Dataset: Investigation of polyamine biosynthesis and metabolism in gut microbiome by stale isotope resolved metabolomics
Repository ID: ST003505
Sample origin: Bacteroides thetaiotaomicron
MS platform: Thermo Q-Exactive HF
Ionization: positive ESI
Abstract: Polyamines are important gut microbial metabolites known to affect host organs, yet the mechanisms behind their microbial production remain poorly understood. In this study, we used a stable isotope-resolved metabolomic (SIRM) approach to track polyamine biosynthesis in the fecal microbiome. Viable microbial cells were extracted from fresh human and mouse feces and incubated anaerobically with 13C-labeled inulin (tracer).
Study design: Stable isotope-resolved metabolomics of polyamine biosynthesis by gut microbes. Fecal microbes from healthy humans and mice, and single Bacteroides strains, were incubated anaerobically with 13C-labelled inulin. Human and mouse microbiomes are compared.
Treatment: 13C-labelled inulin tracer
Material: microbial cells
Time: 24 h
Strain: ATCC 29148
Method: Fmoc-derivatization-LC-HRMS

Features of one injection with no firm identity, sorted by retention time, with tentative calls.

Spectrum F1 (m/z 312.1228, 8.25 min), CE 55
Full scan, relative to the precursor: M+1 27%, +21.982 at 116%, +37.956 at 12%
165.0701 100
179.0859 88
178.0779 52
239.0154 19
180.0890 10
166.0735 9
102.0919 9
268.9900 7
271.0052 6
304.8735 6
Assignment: Ion formula probably C18H18NO4+. (p = 0.85).
Peak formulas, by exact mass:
165.0701: C13H9+
178.0779: C14H10+•
179.0859: C14H11+

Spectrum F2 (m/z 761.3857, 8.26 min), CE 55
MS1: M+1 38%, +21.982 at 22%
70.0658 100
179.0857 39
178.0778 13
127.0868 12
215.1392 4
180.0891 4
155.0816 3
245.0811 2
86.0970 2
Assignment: Small ions: 127.0868 C6H11N2O+, 70.0658 C4H8N+. Formula: undetermined. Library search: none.

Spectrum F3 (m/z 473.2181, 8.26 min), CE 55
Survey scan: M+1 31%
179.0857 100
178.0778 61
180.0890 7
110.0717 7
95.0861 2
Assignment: Small ions: 110.0717 C5H8N3+. Ranked ion formulas (unconfirmed): C19H33N6O6S+ (score 0.09, explains 94%). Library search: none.

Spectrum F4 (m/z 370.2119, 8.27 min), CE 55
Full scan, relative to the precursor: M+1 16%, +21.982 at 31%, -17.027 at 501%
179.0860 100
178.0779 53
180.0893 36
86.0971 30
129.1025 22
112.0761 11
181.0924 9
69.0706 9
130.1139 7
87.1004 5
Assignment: Ion formula probably C21H28N3O3+. (p = 0.63).
Peak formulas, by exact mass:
69.0706: C5H9+
86.0971: C5H12N+
112.0761: C6H10NO+
129.1025: C6H13N2O+
178.0779: C14H10+•
179.0860: C14H11+

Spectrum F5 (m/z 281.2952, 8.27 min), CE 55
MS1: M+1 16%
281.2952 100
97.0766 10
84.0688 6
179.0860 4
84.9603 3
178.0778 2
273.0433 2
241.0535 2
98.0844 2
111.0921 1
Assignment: Small ions: 111.0921 C6H11N2+, 97.0766 C5H9N2+. Formula: undetermined. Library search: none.

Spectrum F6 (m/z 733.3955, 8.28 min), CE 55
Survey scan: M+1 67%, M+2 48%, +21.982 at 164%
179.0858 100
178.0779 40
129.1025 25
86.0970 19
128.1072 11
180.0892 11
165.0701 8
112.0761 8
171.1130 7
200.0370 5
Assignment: Likely formula C22H26N2O3 ([2M+H]+, ion C44H53N4O6+). Class: Fluorenes. This ion alone may not settle the call. (p = 0.88).
Peak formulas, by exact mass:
86.0970: C5H12N+
112.0761: C6H10NO+
128.1072: C7H14NO+
129.1025: C6H13N2O+
165.0701: C13H9+
171.1130: C8H15N2O2+
178.0779: C14H10+•
179.0858: C14H11+

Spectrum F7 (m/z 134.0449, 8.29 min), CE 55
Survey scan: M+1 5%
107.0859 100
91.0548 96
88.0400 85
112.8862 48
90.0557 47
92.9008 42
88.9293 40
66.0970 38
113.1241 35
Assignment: Likely formula C4H7NO4 ([M+H]+, ion C4H8NO4+). Some main peaks are unassigned, so the spectrum may be mixed.

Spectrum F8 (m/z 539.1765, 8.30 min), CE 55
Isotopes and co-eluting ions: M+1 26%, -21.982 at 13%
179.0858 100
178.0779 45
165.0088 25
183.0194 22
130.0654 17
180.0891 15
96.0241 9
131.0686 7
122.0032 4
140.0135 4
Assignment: Small ions: 130.0654 C9H8N+. Formula: undetermined. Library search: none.

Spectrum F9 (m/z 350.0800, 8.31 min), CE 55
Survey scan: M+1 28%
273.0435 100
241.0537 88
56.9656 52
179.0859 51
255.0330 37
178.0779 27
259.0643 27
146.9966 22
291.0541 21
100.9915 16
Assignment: Likely calcium adduct ion: CaC17H19O4Na+. (p = 0.58)

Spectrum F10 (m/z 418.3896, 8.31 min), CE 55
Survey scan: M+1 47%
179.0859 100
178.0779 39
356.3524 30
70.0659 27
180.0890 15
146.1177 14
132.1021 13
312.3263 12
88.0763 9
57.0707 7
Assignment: Ion formula probably C24H52NO4+.

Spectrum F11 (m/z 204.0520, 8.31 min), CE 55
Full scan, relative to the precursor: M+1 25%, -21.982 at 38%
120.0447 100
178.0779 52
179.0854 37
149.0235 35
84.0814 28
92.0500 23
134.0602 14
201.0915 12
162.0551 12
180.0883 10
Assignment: Small ions: 149.0235 C8H5O3+, 134.0602 C8H8NO+, 84.0814 C5H10N+. Formula: undetermined. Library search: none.

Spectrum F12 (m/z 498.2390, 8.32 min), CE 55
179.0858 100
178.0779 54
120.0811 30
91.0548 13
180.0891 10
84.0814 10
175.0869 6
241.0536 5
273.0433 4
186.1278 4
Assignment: Small ions: 120.0811 C8H10N+, 91.0548 C7H7+, 84.0814 C5H10N+. Formula: undetermined. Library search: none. The spectrum may be mixed.

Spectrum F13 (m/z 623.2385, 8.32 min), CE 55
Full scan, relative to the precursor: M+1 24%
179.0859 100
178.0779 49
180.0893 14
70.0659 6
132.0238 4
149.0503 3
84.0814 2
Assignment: Small ions: 70.0659 C4H8N+. Formula: undetermined. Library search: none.

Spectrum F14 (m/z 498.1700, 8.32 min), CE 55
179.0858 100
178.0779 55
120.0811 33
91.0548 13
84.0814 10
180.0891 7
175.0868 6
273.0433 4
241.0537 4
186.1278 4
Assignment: Reads as multiply charged ion. This ion alone may not settle the call. (p = 0.90) The spectrum may be mixed.

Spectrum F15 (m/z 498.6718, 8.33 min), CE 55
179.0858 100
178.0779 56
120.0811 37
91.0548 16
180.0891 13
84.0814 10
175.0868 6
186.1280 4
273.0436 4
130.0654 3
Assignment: Small ions: 120.0811 C8H10N+, 91.0548 C7H7+, 84.0814 C5H10N+. Formula: undetermined. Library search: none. The spectrum may be mixed.

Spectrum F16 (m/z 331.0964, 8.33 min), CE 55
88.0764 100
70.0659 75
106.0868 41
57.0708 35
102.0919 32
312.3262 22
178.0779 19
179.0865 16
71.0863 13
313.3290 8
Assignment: Small ions: 106.0868 C4H12NO2+, 102.0919 C5H12NO+, 88.0764 C4H10NO+, 70.0659 C4H8N+. Formula: undetermined. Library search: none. The spectrum may be mixed.

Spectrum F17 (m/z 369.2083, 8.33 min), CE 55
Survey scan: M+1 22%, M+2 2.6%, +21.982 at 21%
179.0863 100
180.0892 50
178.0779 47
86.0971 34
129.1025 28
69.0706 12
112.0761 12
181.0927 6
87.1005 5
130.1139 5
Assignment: Small ions: 129.1025 C6H13N2O+, 112.0761 C6H10NO+, 86.0971 C5H12N+, 69.0706 C5H9+. Formula: undetermined. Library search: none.

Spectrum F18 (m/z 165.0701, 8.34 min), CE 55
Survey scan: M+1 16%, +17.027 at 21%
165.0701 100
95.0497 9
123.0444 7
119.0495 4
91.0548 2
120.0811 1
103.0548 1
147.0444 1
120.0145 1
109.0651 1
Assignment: Ion formula C13H9+; adduct and structure open. May be an in-source fragment.

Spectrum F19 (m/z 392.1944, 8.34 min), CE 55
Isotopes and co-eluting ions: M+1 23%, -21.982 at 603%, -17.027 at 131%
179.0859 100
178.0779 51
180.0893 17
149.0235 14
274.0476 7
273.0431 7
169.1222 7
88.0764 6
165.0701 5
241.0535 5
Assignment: Small ions: 149.0235 C8H5O3+, 88.0764 C4H10NO+. Ranked ion formulas (unconfirmed): C21H27N3NaO3+ (score 0.08, explains 57%). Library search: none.

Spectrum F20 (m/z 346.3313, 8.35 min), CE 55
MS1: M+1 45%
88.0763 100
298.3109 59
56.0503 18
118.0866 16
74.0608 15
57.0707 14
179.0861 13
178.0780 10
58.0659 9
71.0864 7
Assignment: Tentatively N,N-bis(2-hydroxyethyl)hexadecan-1-amine oxide, CCCCCCCCCCCCCCCC[N+]([O-])(CCO)CCO or a related isomer (C20H43NO3, [M+H]+). Class: Organonitrogen compounds. (p = 0.58).
Peak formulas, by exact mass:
56.0503: C3H6N+
57.0707: C4H9+
58.0659: C3H8N+
71.0864: C5H11+
74.0608: C3H8NO+
88.0763: C4H10NO+
118.0866: C5H12NO2+
298.3109: C19H40NO+
Possible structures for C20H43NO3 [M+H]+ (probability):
N,N-bis(2-hydroxyethyl)hexadecan-1-amine oxide, CCCCCCCCCCCCCCCC[N+]([O-])(CCO)CCO: 0.58
other: 0.42

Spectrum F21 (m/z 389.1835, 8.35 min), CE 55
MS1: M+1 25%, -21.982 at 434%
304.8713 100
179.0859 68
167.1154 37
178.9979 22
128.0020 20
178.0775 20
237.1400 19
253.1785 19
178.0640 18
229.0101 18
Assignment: Ion formula C22H26N2NaO3+; adduct and structure open. This ion alone may not settle the call. Some main peaks are unassigned, so the spectrum may be mixed.

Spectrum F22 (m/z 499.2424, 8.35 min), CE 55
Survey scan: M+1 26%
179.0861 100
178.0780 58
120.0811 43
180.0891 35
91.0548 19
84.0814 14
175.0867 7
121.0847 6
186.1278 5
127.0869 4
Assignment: Small ions: 120.0811 C8H10N+, 91.0548 C7H7+, 84.0814 C5H10N+. Formula: undetermined. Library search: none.

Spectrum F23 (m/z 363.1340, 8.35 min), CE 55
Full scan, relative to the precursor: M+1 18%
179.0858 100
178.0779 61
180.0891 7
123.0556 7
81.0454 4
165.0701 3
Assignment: Ion formula probably C21H19N2O4+. (p = 0.61).
Peak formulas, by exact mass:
81.0454: C4H5N2+
123.0556: C6H7N2O+
178.0779: C14H10+•
179.0858: C14H11+
Possible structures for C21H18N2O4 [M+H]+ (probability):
Cn1cc(NC(=O)OCC2c3ccccc3-c3ccccc32)cc1C(=O)O: 0.49
other: 0.51

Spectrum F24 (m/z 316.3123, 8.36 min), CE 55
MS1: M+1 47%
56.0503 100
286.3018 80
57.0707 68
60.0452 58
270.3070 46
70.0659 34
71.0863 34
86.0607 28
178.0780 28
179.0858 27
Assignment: Ion formula probably C19H40NO2+. What was isolated is the M+2 isotope of that ion. (p = 0.79)

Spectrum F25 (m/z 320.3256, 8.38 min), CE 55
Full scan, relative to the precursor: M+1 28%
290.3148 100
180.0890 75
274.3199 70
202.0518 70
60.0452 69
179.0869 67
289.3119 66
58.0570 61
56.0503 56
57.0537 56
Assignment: Losses from the precursor: CH2O2 to 274.3199. Formula: undetermined. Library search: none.

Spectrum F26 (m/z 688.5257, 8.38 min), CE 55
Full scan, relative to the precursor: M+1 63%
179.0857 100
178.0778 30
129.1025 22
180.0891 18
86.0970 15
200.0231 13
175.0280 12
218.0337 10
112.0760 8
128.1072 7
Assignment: Small ions: 129.1025 C6H13N2O+, 128.1072 C7H14NO+, 112.0760 C6H10NO+, 86.0970 C5H12N+. Formula: undetermined. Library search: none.

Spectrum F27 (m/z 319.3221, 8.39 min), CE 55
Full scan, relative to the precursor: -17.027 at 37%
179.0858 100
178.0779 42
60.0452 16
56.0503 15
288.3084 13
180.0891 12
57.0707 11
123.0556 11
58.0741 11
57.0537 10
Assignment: Formula: undetermined. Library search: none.

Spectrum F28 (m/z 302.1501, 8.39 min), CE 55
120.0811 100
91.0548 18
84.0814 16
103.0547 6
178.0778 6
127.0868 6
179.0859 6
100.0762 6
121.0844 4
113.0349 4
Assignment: Ion formula probably C16H20N3O3+. (p = 0.51).
Peak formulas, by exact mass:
84.0814: C5H10N+
91.0548: C7H7+
100.0762: C5H10NO+
103.0547: C8H7+
120.0811: C8H10N+
127.0868: C6H11N2O+
179.0859: C14H11+

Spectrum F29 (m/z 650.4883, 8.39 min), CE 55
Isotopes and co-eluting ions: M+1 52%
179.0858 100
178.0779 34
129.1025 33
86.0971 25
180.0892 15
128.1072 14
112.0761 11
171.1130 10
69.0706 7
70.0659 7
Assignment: Small ions: 171.1130 C8H15N2O2+, 129.1025 C6H13N2O+, 128.1072 C7H14NO+, 112.0761 C6H10NO+, 86.0971 C5H12N+, 70.0659 C4H8N+, 69.0706 C5H9+. Formula: undetermined. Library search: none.

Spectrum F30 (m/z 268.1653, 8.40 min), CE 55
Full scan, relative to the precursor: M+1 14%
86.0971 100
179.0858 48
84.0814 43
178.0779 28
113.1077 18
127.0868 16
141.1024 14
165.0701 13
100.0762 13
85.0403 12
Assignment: Small ions: 141.1024 C7H13N2O+, 127.0868 C6H11N2O+, 113.1077 C6H13N2+, 100.0762 C5H10NO+, 86.0971 C5H12N+, 85.0403 C3H5N2O+, 84.0814 C5H10N+. Formula: undetermined. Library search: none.

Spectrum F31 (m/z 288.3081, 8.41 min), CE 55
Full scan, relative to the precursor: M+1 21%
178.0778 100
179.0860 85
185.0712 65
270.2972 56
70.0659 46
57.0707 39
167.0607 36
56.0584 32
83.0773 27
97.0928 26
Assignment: Small ions: 70.0659 C4H8N+. Formula: undetermined. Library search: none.

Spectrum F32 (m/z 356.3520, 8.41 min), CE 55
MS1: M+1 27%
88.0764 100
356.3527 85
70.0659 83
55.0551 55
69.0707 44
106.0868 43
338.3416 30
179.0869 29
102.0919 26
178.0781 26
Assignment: Likely n-oleyldiethanolamine, CCCCCCCCC=CCCCCCCCCN(CCO)CCO or a close isomer (C22H45NO2, [M+H]+). (p = 0.70).
Peak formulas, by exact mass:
55.0551: C4H7+
69.0707: C5H9+
70.0659: C4H8N+
88.0764: C4H10NO+
102.0919: C5H12NO+
106.0868: C4H12NO2+
356.3527: C22H46NO2+ precursor
Possible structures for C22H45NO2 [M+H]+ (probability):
n-oleyldiethanolamine, CCCCCCCCC=CCCCCCCCCN(CCO)CCO: 0.70
other: 0.30

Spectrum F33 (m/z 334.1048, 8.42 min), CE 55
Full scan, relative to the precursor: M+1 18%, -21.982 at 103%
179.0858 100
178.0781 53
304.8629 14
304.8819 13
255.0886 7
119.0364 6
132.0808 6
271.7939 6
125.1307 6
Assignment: Ion formula probably C18H17NNaO4+. This ion alone may not settle the call. (p = 0.83).
Peak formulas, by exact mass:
132.0808: C9H10N+
178.0781: C14H10+•
179.0858: C14H11+

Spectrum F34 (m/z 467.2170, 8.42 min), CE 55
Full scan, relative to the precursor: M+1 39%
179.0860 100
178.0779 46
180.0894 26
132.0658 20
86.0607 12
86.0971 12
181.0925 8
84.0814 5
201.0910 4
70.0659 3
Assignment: Tentatively CC(C)CC(NC(=O)OCC1c2ccccc2-c2ccccc21)C(=O)N1CC(O)CC1C(=O)O or a related isomer (C26H30N2O6, [M+H]+). (p = 0.51).
Peak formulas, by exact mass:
84.0814: C5H10N+
86.0607: C4H8NO+
86.0971: C5H12N+
132.0658: C5H10NO3+
178.0779: C14H10+•
179.0860: C14H11+
